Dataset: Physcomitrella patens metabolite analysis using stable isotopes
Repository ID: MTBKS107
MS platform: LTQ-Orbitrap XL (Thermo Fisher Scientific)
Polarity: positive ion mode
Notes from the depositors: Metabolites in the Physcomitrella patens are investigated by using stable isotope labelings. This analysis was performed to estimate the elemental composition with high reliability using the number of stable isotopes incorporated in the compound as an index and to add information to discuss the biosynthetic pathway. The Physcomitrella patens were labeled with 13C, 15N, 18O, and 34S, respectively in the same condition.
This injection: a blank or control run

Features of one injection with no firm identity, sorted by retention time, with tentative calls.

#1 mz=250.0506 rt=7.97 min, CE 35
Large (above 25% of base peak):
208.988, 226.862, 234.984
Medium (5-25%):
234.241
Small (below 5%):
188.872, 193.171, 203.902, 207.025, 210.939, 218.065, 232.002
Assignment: Likely inorganic or metal-containing ion.

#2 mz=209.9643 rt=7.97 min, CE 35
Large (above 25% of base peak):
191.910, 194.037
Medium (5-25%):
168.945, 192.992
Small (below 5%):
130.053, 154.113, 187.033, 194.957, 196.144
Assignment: Likely inorganic or metal-containing ion. This scan alone may not settle the call.

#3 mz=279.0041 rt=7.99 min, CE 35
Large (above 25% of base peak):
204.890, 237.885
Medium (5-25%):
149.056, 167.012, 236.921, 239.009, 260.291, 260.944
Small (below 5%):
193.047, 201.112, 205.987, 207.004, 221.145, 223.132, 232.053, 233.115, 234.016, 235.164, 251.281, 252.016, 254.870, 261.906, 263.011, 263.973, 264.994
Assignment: Likely inorganic or metal-containing ion. This scan alone may not settle the call.

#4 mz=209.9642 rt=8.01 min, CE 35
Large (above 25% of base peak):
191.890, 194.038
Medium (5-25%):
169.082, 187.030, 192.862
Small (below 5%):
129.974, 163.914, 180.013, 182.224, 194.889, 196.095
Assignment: Likely inorganic or metal-containing ion. This scan alone may not settle the call.

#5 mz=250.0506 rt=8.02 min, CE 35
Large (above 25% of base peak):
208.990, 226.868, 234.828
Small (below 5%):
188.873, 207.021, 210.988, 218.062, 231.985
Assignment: Likely inorganic or metal-containing ion. This scan alone may not settle the call.

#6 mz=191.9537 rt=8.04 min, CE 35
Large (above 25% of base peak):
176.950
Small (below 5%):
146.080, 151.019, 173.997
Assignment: Likely inorganic or metal-containing ion.

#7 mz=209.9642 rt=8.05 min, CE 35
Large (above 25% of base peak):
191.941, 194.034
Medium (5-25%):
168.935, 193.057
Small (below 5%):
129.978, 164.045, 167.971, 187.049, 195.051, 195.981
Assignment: Likely inorganic or metal-containing ion.

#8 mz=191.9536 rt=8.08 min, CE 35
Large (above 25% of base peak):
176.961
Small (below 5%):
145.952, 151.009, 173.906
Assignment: Likely inorganic or metal-containing ion.

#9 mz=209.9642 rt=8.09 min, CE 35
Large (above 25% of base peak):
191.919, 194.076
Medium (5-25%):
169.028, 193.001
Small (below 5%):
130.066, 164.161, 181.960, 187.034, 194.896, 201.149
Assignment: Likely inorganic or metal-containing ion. This scan alone may not settle the call.

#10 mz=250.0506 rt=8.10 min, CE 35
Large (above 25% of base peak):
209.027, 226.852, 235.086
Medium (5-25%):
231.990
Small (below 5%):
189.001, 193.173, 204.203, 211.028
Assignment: Likely inorganic or metal-containing ion. This scan alone may not settle the call.

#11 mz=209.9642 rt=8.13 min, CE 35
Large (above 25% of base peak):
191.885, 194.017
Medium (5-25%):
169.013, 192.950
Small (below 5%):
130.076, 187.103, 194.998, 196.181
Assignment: Likely inorganic or metal-containing ion. This scan alone may not settle the call.

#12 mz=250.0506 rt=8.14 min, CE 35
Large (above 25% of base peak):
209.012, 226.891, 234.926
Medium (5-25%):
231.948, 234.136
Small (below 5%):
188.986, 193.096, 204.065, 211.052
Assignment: Likely inorganic or metal-containing ion. This scan alone may not settle the call.

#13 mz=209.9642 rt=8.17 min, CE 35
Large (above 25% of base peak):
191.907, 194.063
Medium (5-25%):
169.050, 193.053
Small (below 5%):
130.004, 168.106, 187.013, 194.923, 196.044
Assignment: Likely inorganic or metal-containing ion. This scan alone may not settle the call.

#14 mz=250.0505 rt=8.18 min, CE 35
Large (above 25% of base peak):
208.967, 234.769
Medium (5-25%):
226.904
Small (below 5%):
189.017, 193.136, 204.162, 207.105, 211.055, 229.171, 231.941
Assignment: Likely inorganic or metal-containing ion.

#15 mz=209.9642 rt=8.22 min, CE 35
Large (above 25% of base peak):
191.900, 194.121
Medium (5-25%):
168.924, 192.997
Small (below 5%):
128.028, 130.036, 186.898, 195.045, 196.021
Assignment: Likely inorganic or metal-containing ion. This scan alone may not settle the call.

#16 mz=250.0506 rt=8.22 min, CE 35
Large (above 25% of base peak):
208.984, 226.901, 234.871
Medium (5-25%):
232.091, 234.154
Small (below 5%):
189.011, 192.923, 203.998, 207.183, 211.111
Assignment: Likely inorganic or metal-containing ion.

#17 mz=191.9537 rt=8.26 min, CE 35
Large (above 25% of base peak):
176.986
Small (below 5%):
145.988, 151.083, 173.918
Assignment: Likely inorganic or metal-containing ion.

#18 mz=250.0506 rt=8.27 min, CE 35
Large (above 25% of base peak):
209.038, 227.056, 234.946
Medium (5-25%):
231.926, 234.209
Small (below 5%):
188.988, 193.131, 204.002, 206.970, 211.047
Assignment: Likely inorganic or metal-containing ion. This scan alone may not settle the call.

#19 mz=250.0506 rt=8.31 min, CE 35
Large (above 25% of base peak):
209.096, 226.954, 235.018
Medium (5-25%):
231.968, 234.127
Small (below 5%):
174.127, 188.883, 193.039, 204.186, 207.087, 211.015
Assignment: Likely inorganic or metal-containing ion. This scan alone may not settle the call.
